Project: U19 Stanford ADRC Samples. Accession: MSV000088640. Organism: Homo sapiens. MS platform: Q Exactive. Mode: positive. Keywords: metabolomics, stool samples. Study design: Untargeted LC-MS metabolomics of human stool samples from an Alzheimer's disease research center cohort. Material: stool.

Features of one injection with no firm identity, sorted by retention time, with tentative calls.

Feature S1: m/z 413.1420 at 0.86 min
#1 [78.9713, 17]
#2 [91.8915, 24]
#3 [185.0426, 26] [C6H10NaO5+]
#4 [189.0524, 56] [C9H10NaO3+]
#5 [236.1900, 19]
#6 [250.0816, 115] [C11H15NaO5+•]
#7 [251.0893, 161] [C11H16NaO5+]
#8 [252.0925, 38]
#9 [291.7912, 20]
#10 [413.1418, 999] [precursor]
Assignment: Tentatively COc1cc(CC(O)CO)cc(OC)c1OC1OC(CO)C(O)C(O)C1O or a related isomer (C17H26O10, [M+Na]+). Confidence 0.60.
Ranked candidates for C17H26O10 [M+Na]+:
  COc1cc(CC(O)CO)cc(OC)c1OC1OC(CO)C(O)C(O)C1O 0.60
  other 0.40

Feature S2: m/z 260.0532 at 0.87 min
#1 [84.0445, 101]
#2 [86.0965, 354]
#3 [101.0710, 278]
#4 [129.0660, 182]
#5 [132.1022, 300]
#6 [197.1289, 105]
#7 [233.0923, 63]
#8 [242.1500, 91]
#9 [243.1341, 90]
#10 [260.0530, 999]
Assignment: The ion is C11H11NNaO5+. Another ion of the same compound would help confirm this.

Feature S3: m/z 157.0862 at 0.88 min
#1 [55.0183, 42] [C3H3O+]
#2 [87.0442, 43] [C4H7O2+ loss of C4H6O]
#3 [97.0649, 999] [C6H9O+ loss of C2H4O2]
#4 [98.0683, 63]
#5 [106.9921, 44]
#6 [111.0806, 141] [C7H11O+ loss of CH2O2]
#7 [112.0759, 41]
#8 [125.0028, 42]
#9 [139.0757, 163] [C8H11O2+ loss of H2O]
#10 [157.0860, 112] [precursor]
Assignment: Likely formula C8H12O3 ([M+H]+, ion C8H13O3+). Confidence 0.87.
Ranked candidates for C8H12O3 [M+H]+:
  6-(2-oxopropyl)oxan-2-one, CC(=O)CC1CCCC(=O)O1 0.14
  5-butanoyloxolan-2-one, CCCC(=O)C1CCC(=O)O1 0.08
  3-(3-oxobutyl)oxolan-2-one, CC(=O)CCC1CCOC1=O 0.04
  other 0.74

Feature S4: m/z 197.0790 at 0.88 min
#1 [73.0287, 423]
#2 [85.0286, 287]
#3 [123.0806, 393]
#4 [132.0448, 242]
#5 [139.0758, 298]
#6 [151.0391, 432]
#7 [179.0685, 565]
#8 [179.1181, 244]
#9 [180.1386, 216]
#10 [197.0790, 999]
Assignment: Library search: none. No confident formula. Losses from the precursor: H2O to 179.0685. Low-mass fragments fit 123.0806 C8H11O+, 85.0286 C4H5O2+, 73.0287 C3H5O2+.

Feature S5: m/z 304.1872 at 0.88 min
#1 [60.0448, 31]
#2 [72.0811, 199] [C4H10N+]
#3 [86.0965, 57] [C5H12N+]
#4 [87.0554, 76] [C3H7N2O+]
#5 [114.0916, 64] [C6H12NO+]
#6 [118.0865, 42] [C5H12NO2+]
#7 [159.1129, 999] [C7H15N2O2+]
#8 [160.1163, 88]
#9 [187.1080, 283] [C8H15N2O3+]
#10 [188.1115, 26]
Assignment: Tentatively Ser-Val-Val, CC(C)C(NC(=O)C(NC(=O)C(N)CO)C(C)C)C(=O)O or a related isomer (C13H25N3O5, [M+H]+). Likely class: Polypeptides. Confidence 0.66.
Ranked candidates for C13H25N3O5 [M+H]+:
  Ser-Val-Val, CC(C)C(NC(=O)C(NC(=O)C(N)CO)C(C)C)C(=O)O 0.66
  other 0.34

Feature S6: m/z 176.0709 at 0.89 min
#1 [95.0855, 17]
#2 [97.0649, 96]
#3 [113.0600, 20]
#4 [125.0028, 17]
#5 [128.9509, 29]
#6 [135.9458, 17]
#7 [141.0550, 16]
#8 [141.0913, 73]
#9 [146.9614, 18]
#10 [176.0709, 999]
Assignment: The ion is C10H10NO2+. Possibly formed in the source.

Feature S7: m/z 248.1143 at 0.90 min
#1 [70.0655, 69] [C4H8N+]
#2 [80.0496, 36] [C5H6N+]
#3 [86.0965, 39]
#4 [104.0530, 56]
#5 [107.0492, 33] [C7H7O+]
#6 [116.0708, 97] [C5H10NO2+]
#7 [167.1069, 32]
#8 [197.1174, 37]
#9 [230.1036, 134] [C11H12N5O+ loss of H2O]
#10 [248.1143, 999] [precursor]
Assignment: Ion formula probably C11H14N5O2+. This scan alone may not settle the call. Confidence 0.72.

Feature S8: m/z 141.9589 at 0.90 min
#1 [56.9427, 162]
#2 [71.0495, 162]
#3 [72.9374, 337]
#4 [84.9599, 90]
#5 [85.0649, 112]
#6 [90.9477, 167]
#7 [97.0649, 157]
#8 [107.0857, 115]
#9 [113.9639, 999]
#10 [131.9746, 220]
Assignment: Likely inorganic or metal-containing ion. Confidence 0.80.

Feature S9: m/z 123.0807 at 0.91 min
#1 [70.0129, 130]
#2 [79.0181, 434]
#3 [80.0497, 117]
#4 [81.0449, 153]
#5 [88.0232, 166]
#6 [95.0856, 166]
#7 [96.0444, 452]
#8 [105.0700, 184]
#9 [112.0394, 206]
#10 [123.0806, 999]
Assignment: Likely formula C8H10O ([M+H]+, ion C8H11O+).

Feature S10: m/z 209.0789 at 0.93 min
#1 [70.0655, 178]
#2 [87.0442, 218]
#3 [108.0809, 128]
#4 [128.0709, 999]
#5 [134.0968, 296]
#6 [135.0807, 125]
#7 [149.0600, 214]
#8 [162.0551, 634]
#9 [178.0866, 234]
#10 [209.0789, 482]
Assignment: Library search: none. No confident formula. Low-mass fragments fit 128.0709 C6H10NO2+, 87.0442 C4H7O2+, 70.0655 C4H8N+. Possible markers: 70.0655 (proline immonium).

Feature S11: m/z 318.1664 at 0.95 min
#1 [84.0446, 181] [C4H6NO+]
#2 [86.0966, 690] [C5H12N+]
#3 [96.0445, 135] [C5H6NO+]
#4 [102.0551, 319] [C4H8NO2+]
#5 [124.0396, 268] [C6H6NO2+]
#6 [132.1023, 546] [C6H14NO2+]
#7 [141.0662, 999] [C6H9N2O2+]
#8 [159.0766, 978] [C6H11N2O3+]
#9 [187.0718, 739] [C7H11N2O4+]
#10 [197.1288, 78] [C10H17N2O2+]
Assignment: Tentatively Gly-Glu-Leu, CC(C)CC(NC(=O)C(CCC(=O)O)NC(=O)CN)C(=O)O or a related isomer (C13H23N3O6, [M+H]+). Likely class: Carboxylic acids and derivatives. Confidence 0.51.
Ranked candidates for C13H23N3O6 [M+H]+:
  Gly-Glu-Leu, CC(C)CC(NC(=O)C(CCC(=O)O)NC(=O)CN)C(=O)O 0.33
  Gly-Glu-Ile, CCC(C)C(NC(=O)C(CCC(=O)O)NC(=O)CN)C(=O)O 0.09
  other 0.58

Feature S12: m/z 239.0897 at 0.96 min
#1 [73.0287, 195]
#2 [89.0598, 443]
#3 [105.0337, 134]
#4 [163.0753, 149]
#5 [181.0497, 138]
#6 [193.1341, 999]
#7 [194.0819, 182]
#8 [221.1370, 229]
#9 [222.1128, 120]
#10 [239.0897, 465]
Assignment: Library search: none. No confident formula. Low-mass fragments fit 89.0598 C4H9O2+, 73.0287 C3H5O2+. Possible markers: 89.0598 (polyethylene glycol unit).

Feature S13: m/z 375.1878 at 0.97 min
#1 [84.0445, 374] [C4H6NO+]
#2 [86.0966, 667] [C5H12N+]
#3 [87.0554, 602] [C3H7N2O+]
#4 [102.0551, 999] [C4H8NO2+]
#5 [132.1023, 349] [C6H14NO2+]
#6 [181.0611, 341] [C8H9N2O3+]
#7 [199.0718, 381] [C8H11N2O4+]
#8 [216.0981, 984] [C8H14N3O4+]
#9 [226.0824, 696] [C9H12N3O4+]
#10 [244.0930, 775] [C9H14N3O5+]
Assignment: Tentatively Asn-Glu-Ile, CCC(C)C(NC(=O)C(CCC(=O)O)NC(=O)C(N)CC(N)=O)C(=O)O or a related isomer (C15H26N4O7, [M+H]+). Confidence 0.52.
Ranked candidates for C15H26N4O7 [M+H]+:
  Asn-Glu-Ile, CCC(C)C(NC(=O)C(CCC(=O)O)NC(=O)C(N)CC(N)=O)C(=O)O 0.34
  Asn-Glu-Leu, CC(C)CC(NC(=O)C(CCC(=O)O)NC(=O)C(N)CC(N)=O)C(=O)O 0.03
  other 0.63

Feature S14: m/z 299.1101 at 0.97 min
#1 [84.0809, 71] [C5H10N+]
#2 [86.0965, 100] [C5H12N+]
#3 [87.0441, 128] [C4H7O2+]
#4 [89.0597, 201] [C4H9O2+]
#5 [116.0708, 148] [C5H10NO2+]
#6 [133.0861, 77] [C6H13O3+]
#7 [222.0757, 130] [C9H10N4O3+•]
#8 [264.0868, 120]
#9 [283.1753, 62]
#10 [299.1103, 999] [precursor]
Assignment: Ion formula probably C10H15N6O5+. Another ion of the same compound would help confirm this. Confidence 0.53.

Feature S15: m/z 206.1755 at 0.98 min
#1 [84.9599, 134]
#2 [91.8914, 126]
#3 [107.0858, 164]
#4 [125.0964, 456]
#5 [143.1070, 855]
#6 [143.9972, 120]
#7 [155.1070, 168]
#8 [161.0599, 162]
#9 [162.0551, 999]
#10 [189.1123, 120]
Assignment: Likely formula C10H20O3 ([M+NH4]+, ion C10H24NO3+). Some main peaks are unassigned, so the spectrum may be mixed.
